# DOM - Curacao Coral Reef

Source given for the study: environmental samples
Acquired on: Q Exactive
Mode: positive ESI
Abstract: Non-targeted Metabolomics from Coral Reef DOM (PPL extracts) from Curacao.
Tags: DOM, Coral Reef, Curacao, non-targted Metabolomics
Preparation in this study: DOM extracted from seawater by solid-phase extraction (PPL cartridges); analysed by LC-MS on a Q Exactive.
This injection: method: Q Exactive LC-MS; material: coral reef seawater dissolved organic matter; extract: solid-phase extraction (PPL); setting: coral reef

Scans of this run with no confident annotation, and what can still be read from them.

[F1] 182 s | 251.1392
[117.0911,31](C6H13O2+) [135.0916,33](C8H11N2+) [136.0759,29](C8H10NO+) [150.0774,492] [163.0752,36](C10H11O2+) [189.1392,39](C12H17N2+) [200.0940,26] [205.1364,31] [206.1173,34](C12H16NO2+) [215.1181,489](C13H15N2O+) [233.0959,68] [233.1288,354](C13H17N2O2+) [234.1119,31](C13H16NO3+) [251.1394,999](C13H19N2O3+ precursor)
-> C13H19N2O3+; most likely C13H18N2O3 as [M+H]+. No structure assigned.

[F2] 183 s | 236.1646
[91.0542,336](C7H7+) [101.0595,28](C5H9O2+) [122.0964,24](C8H12N+) [144.1018,103](C7H14NO2+) [146.0598,42] [190.0489,19] [190.0852,22] [190.1219,42](C12H16NO+) [194.0810,61] [208.1319,20] [218.0807,43] [218.1171,148] [218.1521,34] [236.1631,999](C14H22NO2+ precursor)
-> C14H22NO2+; most likely C14H21NO2 as [M+H]+. No structure assigned.
Structure candidates for C14H21NO2 [M+H]+, most likely first: 5-(1-phenylpropan-2-ylamino)pentanoic acid, CC(Cc1ccccc1)NCCCCC(=O)O: 18%; 3-methyl-2-(1-phenylpropan-2-ylamino)butanoic acid, CC(Cc1ccccc1)NC(C(=O)O)C(C)C: 4%; other: 78%

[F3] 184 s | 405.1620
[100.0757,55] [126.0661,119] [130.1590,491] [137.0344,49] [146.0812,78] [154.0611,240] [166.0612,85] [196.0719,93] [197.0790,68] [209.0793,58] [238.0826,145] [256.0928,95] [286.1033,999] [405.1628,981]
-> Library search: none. Formula candidates: C15H25N4O9+, score 0.76. If right, neutral C15H24N4O9, [M+H]+. Assuming C15H25N4O9+: assigned ions: 286.1033 C11H16N3O6+, 256.0928 C10H14N3O5+, 238.0826 C10H12N3O4+, 196.0719 C8H10N3O3+, 166.0612 C7H8N3O2+, 154.0611 C6H8N3O2+, 146.0812 C6H12NO3+, 137.0344 C6H5N2O2+, 130.1590 C8H20N+, 126.0661 C5H8N3O+, 100.0757 C5H10NO+.

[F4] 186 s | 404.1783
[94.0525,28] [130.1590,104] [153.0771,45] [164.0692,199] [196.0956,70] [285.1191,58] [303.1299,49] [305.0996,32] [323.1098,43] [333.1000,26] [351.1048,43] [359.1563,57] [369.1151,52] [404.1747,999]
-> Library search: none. No confident formula. Losses from the precursor: CH3NO to 359.1563. Small ions: 153.0771 C6H9N4O+, 130.1590 C8H20N+.

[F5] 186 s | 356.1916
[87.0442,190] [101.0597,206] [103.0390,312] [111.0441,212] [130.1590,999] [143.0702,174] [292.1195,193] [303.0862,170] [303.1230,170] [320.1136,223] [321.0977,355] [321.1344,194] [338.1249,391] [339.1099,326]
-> Tentative composition C14H30NO9+.

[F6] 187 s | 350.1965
[124.1121,17](C8H14N+) [130.1590,25](C8H20N+) [269.1015,18] [287.1138,13] [288.1956,48](C18H26NO2+) [297.0982,11] [304.1212,11] [306.2074,15] [315.1059,11] [332.1181,22] [332.1522,17] [332.1866,104](C19H26NO4+) [333.1452,14] [350.1971,999](C19H28NO5+ precursor)
-> Tentative composition C19H28NO5+.

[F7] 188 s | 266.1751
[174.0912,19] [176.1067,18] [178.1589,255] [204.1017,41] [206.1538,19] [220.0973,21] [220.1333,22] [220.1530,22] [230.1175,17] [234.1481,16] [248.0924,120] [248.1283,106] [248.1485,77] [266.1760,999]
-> Tentative composition C15H24NO3+.

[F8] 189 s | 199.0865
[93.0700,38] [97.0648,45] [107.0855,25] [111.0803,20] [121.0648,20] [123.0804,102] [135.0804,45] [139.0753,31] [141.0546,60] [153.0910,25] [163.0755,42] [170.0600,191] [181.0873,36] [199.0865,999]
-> C12H11N2O+; most likely C12H10N2O as [M+H]+. No structure assigned.

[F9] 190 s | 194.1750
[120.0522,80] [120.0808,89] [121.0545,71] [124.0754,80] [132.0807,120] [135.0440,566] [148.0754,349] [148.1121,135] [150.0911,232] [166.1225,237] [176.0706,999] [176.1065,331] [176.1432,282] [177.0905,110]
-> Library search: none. No confident formula.

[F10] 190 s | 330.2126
[83.0492,68](C5H7O+) [87.0441,999](C4H7O2+) [89.0597,97](C4H9O2+) [101.0597,192](C5H9O2+) [127.0754,96](C7H11O2+) [130.1590,118] [131.0702,100](C6H11O3+) [175.0966,228](C8H15O4+) [249.0755,53] [249.1128,54] [277.1073,66] [295.0816,61] [295.1180,110] [313.1288,72]
-> C13H32NO8+; most likely C13H28O8 as [M+NH4]+. No structure assigned. A better scan would help confirm this.

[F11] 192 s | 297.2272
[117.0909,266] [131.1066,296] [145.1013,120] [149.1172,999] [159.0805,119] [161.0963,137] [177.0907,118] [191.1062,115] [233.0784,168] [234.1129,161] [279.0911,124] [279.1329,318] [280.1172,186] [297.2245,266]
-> Composition C14H33O6+; not identified further.

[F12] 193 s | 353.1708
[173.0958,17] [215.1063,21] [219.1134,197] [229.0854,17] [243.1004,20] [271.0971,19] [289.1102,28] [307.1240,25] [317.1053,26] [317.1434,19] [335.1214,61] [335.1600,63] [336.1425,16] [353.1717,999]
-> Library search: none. No confident formula. Losses from the precursor: H2O to 335.1600.

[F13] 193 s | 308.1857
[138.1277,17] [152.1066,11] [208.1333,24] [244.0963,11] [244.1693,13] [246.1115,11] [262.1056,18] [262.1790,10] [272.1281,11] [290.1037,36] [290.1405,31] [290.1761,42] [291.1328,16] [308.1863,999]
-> Composition C17H26NO4+; not identified further.

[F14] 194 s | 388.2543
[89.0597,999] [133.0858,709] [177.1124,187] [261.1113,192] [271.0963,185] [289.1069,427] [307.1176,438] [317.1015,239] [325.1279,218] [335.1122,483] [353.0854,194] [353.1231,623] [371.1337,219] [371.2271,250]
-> [M+NH4]+ of C16H34O9; best candidate, uncertain: Octaethylene glycol, OCCOCCOCCOCCOCCOCCOCCOCCO. Some main peaks are unassigned, so the spectrum may be mixed.

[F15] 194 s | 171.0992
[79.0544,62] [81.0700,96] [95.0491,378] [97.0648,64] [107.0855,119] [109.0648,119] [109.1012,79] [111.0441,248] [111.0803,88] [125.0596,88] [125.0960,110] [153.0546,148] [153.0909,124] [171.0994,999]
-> Composition C7H16NaO3+; not identified further. Another ion of the same compound would help confirm this.

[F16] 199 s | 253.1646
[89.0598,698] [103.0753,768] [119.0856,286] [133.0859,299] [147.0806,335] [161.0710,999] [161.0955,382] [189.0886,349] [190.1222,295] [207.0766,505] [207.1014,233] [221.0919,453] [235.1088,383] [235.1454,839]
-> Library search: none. No confident formula. Small ions: 133.0859 C6H13O3+, 103.0753 C5H11O2+, 89.0598 C4H9O2+.

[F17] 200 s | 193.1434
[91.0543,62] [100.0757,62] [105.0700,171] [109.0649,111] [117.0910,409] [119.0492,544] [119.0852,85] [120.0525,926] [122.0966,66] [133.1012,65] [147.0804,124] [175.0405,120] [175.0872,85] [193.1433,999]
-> Composition C9H21O4+; not identified further. A better scan would help confirm this.

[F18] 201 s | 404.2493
[87.0441,999](C4H7O2+) [89.0597,169](C4H9O2+) [95.0491,39] [113.0596,104](C6H9O2+) [131.0702,136](C6H11O3+) [133.0859,110](C6H13O3+) [157.0859,40](C8H13O3+) [175.0965,106](C8H15O4+) [323.1148,31] [351.1096,34] [351.2046,48] [369.1159,41]
-> Tentative composition C16H38NO10+. Another ion of the same compound would help confirm this.

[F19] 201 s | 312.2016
[87.0441,50](C4H7O2+) [89.0597,104](C4H9O2+) [101.0597,999](C5H9O2+) [117.0546,40](C5H9O3+) [133.0858,63](C6H13O3+) [145.0860,72](C7H13O3+) [266.1009,32] [276.1249,36] [294.0979,74] [294.1344,77] [295.1233,42]
-> Tentatively CCOC(=O)CCOCCOCCOCCOCCO or a related isomer (C13H26O7, [M+NH4]+).
Structure candidates for C13H26O7 [M+NH4]+, most likely first: CCOC(=O)CCOCCOCCOCCOCCO: 33%; other: 67%

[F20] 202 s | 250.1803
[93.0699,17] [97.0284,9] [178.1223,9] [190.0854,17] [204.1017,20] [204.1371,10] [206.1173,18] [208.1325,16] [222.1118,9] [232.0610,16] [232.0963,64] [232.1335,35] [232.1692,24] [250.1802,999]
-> Tentative composition C15H24NO2+.

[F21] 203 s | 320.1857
[176.1433,99](C12H18N+) [220.1322,10](C13H18NO2+) [221.0803,11](C12H13O4+) [239.0922,20] [239.1275,9](C13H19O4+) [257.1041,14] [262.1447,10] [267.0879,16] [267.1217,16] [285.0968,22] [302.1011,10] [302.1410,22] [302.1757,29](C18H24NO3+) [320.1858,999](C18H26NO4+ precursor)
-> Tentative composition C18H26NO4+.

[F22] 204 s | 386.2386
[87.0441,999](C4H7O2+) [89.0597,655](C4H9O2+) [103.0390,875](C4H7O3+) [131.0702,253](C6H11O3+) [133.0858,639](C6H13O3+) [305.1022,267] [323.1123,247] [333.0965,355] [333.1338,256] [341.1809,698](C14H29O9+) [350.1246,269] [351.1078,482] [351.1444,291] [369.1146,275]
-> C16H36NO9+; most likely C16H32O9 as [M+NH4]+. No structure assigned. A better scan would help confirm this.

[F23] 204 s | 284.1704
[75.0443,102](C3H7O2+) [89.0598,189](C4H9O2+) [97.0648,43](C6H9O+) [99.0805,57](C6H11O+) [103.0389,38] [113.0597,59](C6H9O2+) [115.0754,177](C6H11O2+) [117.0546,999](C5H9O3+) [133.0859,338](C6H13O3+) [161.0808,65] [173.1172,81](C9H17O3+) [191.1277,118](C9H19O4+) [267.1440,217](C11H23O7+) [267.1802,163]
-> [M+NH4]+ of C11H22O7; best candidate, uncertain: COC(=O)COCCOCCOCCOCCO.
Structure candidates for C11H22O7 [M+NH4]+, most likely first: COC(=O)COCCOCCOCCOCCO: 66%; other: 34%

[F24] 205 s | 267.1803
[75.0443,431](C3H7O2+) [89.0597,283](C4H9O2+) [97.0648,201](C6H9O+) [99.0805,169](C6H11O+) [113.0597,236](C6H9O2+) [115.0753,587](C6H11O2+) [117.0546,585](C5H9O3+) [133.0858,505](C6H13O3+) [173.1173,159](C9H17O3+) [191.1276,159](C9H19O4+) [203.1546,218] [231.1492,999] [249.1237,62] [249.1597,631]
-> C12H27O6+; most likely C12H26O6 as [M+H]+. No structure assigned.

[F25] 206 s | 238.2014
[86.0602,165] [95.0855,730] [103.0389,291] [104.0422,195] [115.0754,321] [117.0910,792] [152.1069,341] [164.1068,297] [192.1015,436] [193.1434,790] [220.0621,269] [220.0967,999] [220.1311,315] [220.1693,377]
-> Tentative composition C11H28NO4+. A better scan would help confirm this.

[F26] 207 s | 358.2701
[89.0598,35] [96.0808,60](C6H10N+) [114.0913,363](C6H12NO+) [132.1019,63](C6H14NO2+) [209.1650,60](C12H21N2O+) [227.1754,127](C12H23N2O2+) [228.1595,318](C12H22NO3+) [245.1860,241](C12H25N2O3+) [322.2487,37](C18H32N3O2+) [323.1154,63] [340.2590,83](C18H34N3O3+) [341.1227,34] [341.2434,147](C18H33N2O4+) [358.2700,999](C18H36N3O4+ precursor)
-> [M+H]+ of C18H35N3O4; best candidate, uncertain: 6-[6-(6-aminohexanoylamino)hexanoylamino]hexanoic acid, NCCCCCC(=O)NCCCCCC(=O)NCCCCCC(=O)O.
Structure candidates for C18H35N3O4 [M+H]+, most likely first: 6-[6-(6-aminohexanoylamino)hexanoylamino]hexanoic acid, NCCCCCC(=O)NCCCCCC(=O)NCCCCCC(=O)O: 67%; other: 33%

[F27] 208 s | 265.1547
[101.0598,166](C5H9O2+) [110.0713,94] [115.0753,46](C6H11O2+) [145.1010,41](C11H13+) [159.0806,44](C11H11O+) [173.0956,54](C12H13O+) [176.1306,42](C11H16N2+•) [219.1010,39](C13H15O3+) [230.1180,41](C14H16NO2+) [233.0930,64] [247.1075,87] [247.1443,276](C14H19N2O2+) [248.1282,51](C14H18NO3+) [265.1555,999](C14H21N2O3+ precursor)
-> Tentative composition C14H21N2O3+.

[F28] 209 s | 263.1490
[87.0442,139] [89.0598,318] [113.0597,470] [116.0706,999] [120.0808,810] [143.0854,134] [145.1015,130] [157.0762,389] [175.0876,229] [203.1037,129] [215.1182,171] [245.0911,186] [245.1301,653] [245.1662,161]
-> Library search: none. No confident formula. Small ions: 157.0762 C10H9N2+, 120.0808 C8H10N+, 116.0706 C5H10NO2+, 113.0597 C6H9O2+, 89.0598 C4H9O2+, 87.0442 C4H7O2+.

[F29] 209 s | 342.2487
[87.0442,219](C4H7O2+) [89.0598,999](C4H9O2+) [99.0441,159](C5H7O2+) [117.0545,90](C5H9O3+) [133.0859,815](C6H13O3+) [147.1015,114](C7H15O3+) [177.1122,299](C8H17O4+) [191.1280,106] [195.1227,119](C8H19O5+) [289.1073,100] [297.1909,719](C13H29O7+) [307.1190,186] [324.1088,86] [325.1307,133]
-> C15H36NO7+; most likely C15H32O7 as [M+NH4]+. No structure assigned.
